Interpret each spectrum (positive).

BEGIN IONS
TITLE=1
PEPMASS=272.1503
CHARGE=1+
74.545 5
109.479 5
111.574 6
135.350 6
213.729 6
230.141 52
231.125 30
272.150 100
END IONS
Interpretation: Tentative composition C14H18N5O+. (p = 0.61). tR 10.1 min.
Fragment ions: 230.141 C12H16N5+ (C2H2O lost); 231.125 C12H15N4O+ (C2H3N lost); 272.150 C14H18N5O+ (precursor)

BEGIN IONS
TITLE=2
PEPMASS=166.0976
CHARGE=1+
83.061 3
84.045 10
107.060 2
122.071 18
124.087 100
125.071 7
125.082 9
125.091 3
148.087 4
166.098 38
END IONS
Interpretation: Likely formula C8H11N3O ([M+H]+, ion C8H12N3O+). (p = 0.89). tR 9.4 min.
Fragment ions: 84.045 C4H6NO+ (C4H6N2 lost); 122.071 C6H8N3+ (C2H4O lost); 124.087 C6H10N3+ (C2H2O lost); 125.071 C6H9N2O+ (C2H3N lost); 148.087 C8H10N3+ (H2O lost); 166.098 C8H12N3O+ (precursor)
Possible structures for C8H11N3O [M+H]+ (probability): N-(2,5-dimethylpyrimidin-4-yl)acetamide, CC(=O)Nc1nc(C)ncc1C (in silico) 0.09; CC(=O)Nc1cnc(C)nc1C (in silico) 0.04; CC(=O)Nc1nc(C)cnc1C (in silico) 0.04; other 0.83

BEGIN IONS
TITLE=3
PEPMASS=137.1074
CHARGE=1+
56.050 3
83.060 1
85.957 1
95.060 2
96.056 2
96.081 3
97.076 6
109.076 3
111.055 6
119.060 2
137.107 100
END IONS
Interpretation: Composition C8H13N2+; not identified further. (p = 1.00). tR 9.8 min.
Fragment ions: 56.050 C3H6N+ (C5H7N lost); 83.060 C4H7N2+ (C4H6 lost); 95.060 C5H7N2+ (C3H6 lost); 96.081 C6H10N+ (C2H3N lost); 97.076 C5H9N2+ (C3H4 lost); 109.076 C6H9N2+ (C2H4 lost); 137.107 C8H13N2+ (precursor)

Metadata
Species: Homo sapiens
Instrument: Q Exactive
Preparation in this study: DDA LC-MS/MS on Q Exactive; plasma (NIST SRM 1950) alone or spiked with PEG or swab extract.
Sample metadata: method: DDA, Q Exactive; treatment: unspiked; material: plasma (NIST SRM 1950)
Title: KendrickMassFilter EvaluationDataset PUBLIC
